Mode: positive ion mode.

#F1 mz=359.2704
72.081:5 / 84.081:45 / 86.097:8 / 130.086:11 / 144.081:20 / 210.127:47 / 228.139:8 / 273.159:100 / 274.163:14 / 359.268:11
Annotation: Fragments with one fitting formula: 144.081 C10H10N+, 130.086 C6H12NO2+, 86.097 C5H12N+, 84.081 C5H10N+, 72.081 C4H10N+. Commonly read as 84.081 (lysine or pipecolate immonium), though other structures fit. Formula candidates: C22H35N2O2+ (58% of fragment height). Retention time: 3.8 min.

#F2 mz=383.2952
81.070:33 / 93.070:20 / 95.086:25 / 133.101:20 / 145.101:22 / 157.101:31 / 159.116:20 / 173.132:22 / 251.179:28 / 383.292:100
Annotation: Fragments with one fitting formula: 173.132 C13H17+, 159.116 C12H15+, 157.101 C12H13+, 145.101 C11H13+, 133.101 C10H13+, 95.086 C7H11+, 93.070 C7H9+, 81.070 C6H9+. Retention time: 3.9 min.

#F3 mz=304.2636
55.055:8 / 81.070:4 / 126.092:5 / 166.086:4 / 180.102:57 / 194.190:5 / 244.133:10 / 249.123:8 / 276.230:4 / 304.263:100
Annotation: Ion formula probably C20H34NO+. A better scan would help confirm this. Retention time: 3.8 min.

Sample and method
Source: Rattus norvegicus
MS platform: Q Exactive
Study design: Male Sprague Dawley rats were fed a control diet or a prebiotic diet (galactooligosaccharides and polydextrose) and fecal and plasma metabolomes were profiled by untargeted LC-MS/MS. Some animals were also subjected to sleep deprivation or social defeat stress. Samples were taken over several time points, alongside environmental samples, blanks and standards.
Strain: Sprague Dawley
Extract: methanol-water methanol-water (1:1)
Method: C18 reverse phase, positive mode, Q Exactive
Treatment: control diet
Latitude and longitude as deposited: 42.06 N, 87.67 W
Material: feces
Time: time point 1
Dataset: ONR Primary - Stool and Plasma
Tags: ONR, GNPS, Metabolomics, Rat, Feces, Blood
